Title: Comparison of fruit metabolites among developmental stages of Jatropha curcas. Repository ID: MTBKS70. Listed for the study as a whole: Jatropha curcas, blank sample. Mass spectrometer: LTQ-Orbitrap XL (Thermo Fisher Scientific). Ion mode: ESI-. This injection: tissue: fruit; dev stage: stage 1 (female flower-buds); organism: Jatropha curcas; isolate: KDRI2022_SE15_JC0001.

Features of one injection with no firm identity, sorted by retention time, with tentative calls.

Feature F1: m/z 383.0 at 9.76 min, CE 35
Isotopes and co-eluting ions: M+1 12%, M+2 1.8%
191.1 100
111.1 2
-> Ion formula probably C12H15O14-. This ion alone may not settle the call.

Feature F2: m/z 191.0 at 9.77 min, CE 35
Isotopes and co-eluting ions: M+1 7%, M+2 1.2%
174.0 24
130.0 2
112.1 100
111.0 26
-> Ion formula probably C6H7O7-. A better scan would help confirm this.

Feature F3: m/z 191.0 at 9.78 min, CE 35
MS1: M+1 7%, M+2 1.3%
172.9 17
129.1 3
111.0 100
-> Ion formula probably C6H7O7-. A better scan would help confirm this.

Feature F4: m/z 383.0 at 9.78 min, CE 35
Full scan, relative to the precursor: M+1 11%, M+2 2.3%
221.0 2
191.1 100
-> Ion formula probably C12H15O14-. This ion alone may not settle the call.

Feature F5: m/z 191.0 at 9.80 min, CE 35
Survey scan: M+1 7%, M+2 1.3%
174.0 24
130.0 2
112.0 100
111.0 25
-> Ion formula probably C6H7O7-. A better scan would help confirm this.

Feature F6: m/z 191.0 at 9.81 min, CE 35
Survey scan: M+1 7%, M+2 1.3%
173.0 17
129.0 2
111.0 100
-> Ion formula probably C6H7O7-. A better scan would help confirm this.

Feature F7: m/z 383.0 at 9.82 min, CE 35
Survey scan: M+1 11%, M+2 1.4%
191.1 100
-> Tentatively Citric acid, O=C(O)CC(O)(CC(=O)O)C(=O)O or a related isomer (C6H8O7, [2M-H]-). This ion alone may not settle the call.

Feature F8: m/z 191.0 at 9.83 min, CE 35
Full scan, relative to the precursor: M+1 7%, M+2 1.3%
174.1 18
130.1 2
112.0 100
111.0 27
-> Likely formula C6H8O7 ([M-H]-, ion C6H7O7-). A better scan would help confirm this.
Possible structures for C6H8O7 [M-H]- (probability): Citric acid, O=C(O)CC(O)(CC(=O)O)C(=O)O (0.26); something else (0.74)

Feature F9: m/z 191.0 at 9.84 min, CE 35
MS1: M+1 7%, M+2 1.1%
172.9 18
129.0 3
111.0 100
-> Likely inorganic or metal-containing ion.

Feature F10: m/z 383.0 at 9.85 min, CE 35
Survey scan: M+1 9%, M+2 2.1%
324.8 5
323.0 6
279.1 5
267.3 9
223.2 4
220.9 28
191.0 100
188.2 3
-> Ion formula probably C12H15O14-. This ion alone may not settle the call.

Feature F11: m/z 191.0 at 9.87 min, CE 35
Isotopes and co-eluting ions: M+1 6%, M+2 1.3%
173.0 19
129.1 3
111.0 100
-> Likely inorganic or metal-containing ion.

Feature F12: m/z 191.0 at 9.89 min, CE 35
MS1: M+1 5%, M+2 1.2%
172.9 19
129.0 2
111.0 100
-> Ion formula probably C6H7O7-. A better scan would help confirm this.

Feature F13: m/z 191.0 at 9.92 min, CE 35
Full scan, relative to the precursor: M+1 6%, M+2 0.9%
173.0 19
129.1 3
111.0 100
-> Ion formula probably C6H7O7-. A better scan would help confirm this.

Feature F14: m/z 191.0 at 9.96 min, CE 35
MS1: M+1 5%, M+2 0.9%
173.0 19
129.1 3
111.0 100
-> Likely inorganic or metal-containing ion.

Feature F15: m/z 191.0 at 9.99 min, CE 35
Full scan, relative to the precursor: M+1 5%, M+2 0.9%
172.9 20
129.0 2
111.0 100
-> [M-H]- of C6H8O7; best candidate, uncertain: Citric acid, O=C(O)CC(O)(CC(=O)O)C(=O)O.

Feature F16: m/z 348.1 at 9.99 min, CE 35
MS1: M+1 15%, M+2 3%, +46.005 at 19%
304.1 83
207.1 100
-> Tentatively Ampicillin, CC1(C)SC2C(NC(=O)C(N)c3ccccc3)C(=O)N2C1C(=O)O or a related isomer (C16H19N3O4S, [M-H]-).
Possible structures for C16H19N3O4S [M-H]- (probability): Ampicillin, CC1(C)SC2C(NC(=O)C(N)c3ccccc3)C(=O)N2C1C(=O)O (0.32); Penicillin T, CC1(C)SC2C(NC(=O)Cc3ccc(N)cc3)C(=O)N2C1C(=O)O (0.05); something else (0.63)

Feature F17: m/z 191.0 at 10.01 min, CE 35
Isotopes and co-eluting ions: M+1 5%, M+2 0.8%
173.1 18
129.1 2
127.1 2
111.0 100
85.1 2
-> Ion formula probably C6H7O7-. A better scan would help confirm this.

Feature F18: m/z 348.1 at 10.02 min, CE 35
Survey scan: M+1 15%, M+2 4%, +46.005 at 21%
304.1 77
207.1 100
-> Tentatively Ampicillin, CC1(C)SC2C(NC(=O)C(N)c3ccccc3)C(=O)N2C1C(=O)O or a related isomer (C16H19N3O4S, [M-H]-). A better scan would help confirm this.
Possible structures for C16H19N3O4S [M-H]- (probability): Ampicillin, CC1(C)SC2C(NC(=O)C(N)c3ccccc3)C(=O)N2C1C(=O)O (0.56); CC1(C)SC2CN(NC(=O)Cc3ccccc3)C(=O)N2C1C(=O)O (0.06); Penicillin T, CC1(C)SC2C(NC(=O)Cc3ccc(N)cc3)C(=O)N2C1C(=O)O (0.06); cephradine, CC1=C(C(=O)O)N2C(=O)C(NC(=O)C(N)C3=CCC=CC3)C2SC1 (0.04); something else (0.28)

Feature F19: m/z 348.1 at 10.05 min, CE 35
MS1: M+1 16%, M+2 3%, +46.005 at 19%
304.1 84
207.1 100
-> Tentatively Ampicillin, CC1(C)SC2C(NC(=O)C(N)c3ccccc3)C(=O)N2C1C(=O)O or a related isomer (C16H19N3O4S, [M-H]-). A better scan would help confirm this.
Possible structures for C16H19N3O4S [M-H]- (probability): Ampicillin, CC1(C)SC2C(NC(=O)C(N)c3ccccc3)C(=O)N2C1C(=O)O (0.68); Penicillin T, CC1(C)SC2C(NC(=O)Cc3ccc(N)cc3)C(=O)N2C1C(=O)O (0.03); something else (0.29)
